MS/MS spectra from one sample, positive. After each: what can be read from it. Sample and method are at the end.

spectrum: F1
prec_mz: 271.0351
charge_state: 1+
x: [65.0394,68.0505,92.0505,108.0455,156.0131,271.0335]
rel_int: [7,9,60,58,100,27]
[M+H]+ of C9H10N4O2S2; best candidate, uncertain: sulfamethizole, Cc1nnc(NS(=O)(=O)c2ccc(N)cc2)s1. RT 3.7 min.

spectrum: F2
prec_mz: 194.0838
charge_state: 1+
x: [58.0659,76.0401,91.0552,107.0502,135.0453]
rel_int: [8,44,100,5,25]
By mass alone: 91.0552 C7H7+, 76.0401 C2H6NO2+, 58.0659 C3H8N+. Ranked ion formulas (unconfirmed): C7H16NO3S+, score 0.21. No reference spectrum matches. RT 4.0 min.

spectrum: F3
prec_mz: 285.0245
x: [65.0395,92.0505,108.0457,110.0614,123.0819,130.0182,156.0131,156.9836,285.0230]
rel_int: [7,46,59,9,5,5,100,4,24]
By mass alone: 65.0395 C5H5+. Formula: undetermined. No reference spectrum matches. RT 4.4 min.

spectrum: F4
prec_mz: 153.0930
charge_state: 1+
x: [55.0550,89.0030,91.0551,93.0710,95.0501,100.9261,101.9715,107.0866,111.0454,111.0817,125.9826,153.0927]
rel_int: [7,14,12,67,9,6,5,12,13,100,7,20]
Mass differences fit C2H2O to 111.0817, C3H6 to 111.0454, CH2O2 to 107.0866, C2H4O2 to 93.0710. By mass alone: 95.0501 C6H7O+, 91.0551 C7H7+, 55.0550 C4H7+. Formula: undetermined. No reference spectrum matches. RT 4.4 min.

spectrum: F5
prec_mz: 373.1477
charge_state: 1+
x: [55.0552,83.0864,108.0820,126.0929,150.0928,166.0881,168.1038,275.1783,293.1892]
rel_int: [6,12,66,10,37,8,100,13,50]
Mass differences fit SO3 to 293.1892. By mass alone: 83.0864 C6H11+, 55.0552 C4H7+. Formula: undetermined. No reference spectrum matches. RT 4.5 min.

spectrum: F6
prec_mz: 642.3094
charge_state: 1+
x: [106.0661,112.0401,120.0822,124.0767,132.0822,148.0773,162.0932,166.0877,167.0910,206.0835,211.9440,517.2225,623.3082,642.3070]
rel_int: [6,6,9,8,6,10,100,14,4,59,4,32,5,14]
By mass alone: 112.0401 C5H6NO2+, 106.0661 C7H8N+. Formula: undetermined. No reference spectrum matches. RT 5.4 min.

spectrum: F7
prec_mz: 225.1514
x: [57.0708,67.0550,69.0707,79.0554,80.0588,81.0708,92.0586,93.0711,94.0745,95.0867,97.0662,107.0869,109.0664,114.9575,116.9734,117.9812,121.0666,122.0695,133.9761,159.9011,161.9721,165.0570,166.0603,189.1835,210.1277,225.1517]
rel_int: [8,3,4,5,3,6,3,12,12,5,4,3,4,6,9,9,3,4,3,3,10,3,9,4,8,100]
By mass alone: 81.0708 C6H9+, 57.0708 C4H9+. Formula: undetermined. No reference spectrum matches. RT 6.1 min.

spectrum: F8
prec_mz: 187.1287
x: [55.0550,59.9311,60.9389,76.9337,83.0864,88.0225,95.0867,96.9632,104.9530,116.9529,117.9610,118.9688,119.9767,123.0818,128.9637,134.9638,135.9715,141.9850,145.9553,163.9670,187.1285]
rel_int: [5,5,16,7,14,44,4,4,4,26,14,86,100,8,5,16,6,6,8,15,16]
By mass alone: 83.0864 C6H11+, 55.0550 C4H7+. Formula: undetermined. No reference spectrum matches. RT 6.4 min.

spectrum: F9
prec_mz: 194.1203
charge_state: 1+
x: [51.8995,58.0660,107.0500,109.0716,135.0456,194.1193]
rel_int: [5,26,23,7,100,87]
Mass differences fit C3H9N to 135.0456. By mass alone: 107.0500 C7H7O+, 58.0660 C3H8N+. Formula: undetermined. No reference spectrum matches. RT 6.4 min.

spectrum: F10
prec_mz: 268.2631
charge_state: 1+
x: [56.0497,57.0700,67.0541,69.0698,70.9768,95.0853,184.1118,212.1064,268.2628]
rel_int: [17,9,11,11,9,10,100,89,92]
Ion formula C17H34NO+; adduct and structure open. This scan alone may not settle the call. RT 6.5 min.

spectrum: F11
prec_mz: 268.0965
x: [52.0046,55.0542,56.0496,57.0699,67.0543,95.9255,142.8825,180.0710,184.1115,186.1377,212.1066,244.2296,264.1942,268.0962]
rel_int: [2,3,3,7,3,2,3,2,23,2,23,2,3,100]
Ion formula probably C16H14NO3+. May be an in-source fragment. (p = 0.71). RT 6.5 min.
Assigned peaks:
- 55.0542 C4H7+
- 56.0496 C3H6N+
- 67.0543 C5H7+
- 184.1115 C13H14N+ (C3O3 lost)
- 212.1066 C14H14NO+ (C2O2 lost)
- 268.0962 C16H14NO3+ precursor

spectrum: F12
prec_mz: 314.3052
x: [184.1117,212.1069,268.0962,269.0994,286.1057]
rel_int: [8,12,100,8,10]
Ion formula probably C19H40NO2+. This spectrum alone may not be enough to confirm it. Some main peaks are unassigned, so the spectrum may be mixed. RT 7.8 min.

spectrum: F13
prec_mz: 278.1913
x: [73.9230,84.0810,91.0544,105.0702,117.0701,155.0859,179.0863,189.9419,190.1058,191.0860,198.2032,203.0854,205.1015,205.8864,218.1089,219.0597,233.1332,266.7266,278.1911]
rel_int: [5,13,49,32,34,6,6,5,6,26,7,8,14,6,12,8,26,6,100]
Ion formula C20H24N+; adduct and structure open. This scan alone may not settle the call. (p = 0.95). RT 8.2 min.
Assigned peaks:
- 84.0810 C5H10N+ (C15H14 lost)
- 91.0544 C7H7+ (C13H17N lost)
- 105.0702 C8H9+ (C12H15N lost)
- 117.0701 C9H9+ (C11H15N lost)
- 155.0859 C12H11+ (C8H13N lost)
- 179.0863 C14H11+ (C6H13N lost)
- 191.0860 C15H11+ (C5H13N lost)
- 205.1015 C16H13+ (C4H11N lost)
- 218.1089 C17H14+•
- 233.1332 C18H17+ (C2H7N lost)
- 278.1911 C20H24N+ precursor

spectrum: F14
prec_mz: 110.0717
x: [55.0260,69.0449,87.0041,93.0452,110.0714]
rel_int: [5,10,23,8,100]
Ion formula C5H8N3+; adduct and structure open. RT 9.1 min.

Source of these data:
Organism or sample type: Mus musculus
Instrument: Q Exactive
Study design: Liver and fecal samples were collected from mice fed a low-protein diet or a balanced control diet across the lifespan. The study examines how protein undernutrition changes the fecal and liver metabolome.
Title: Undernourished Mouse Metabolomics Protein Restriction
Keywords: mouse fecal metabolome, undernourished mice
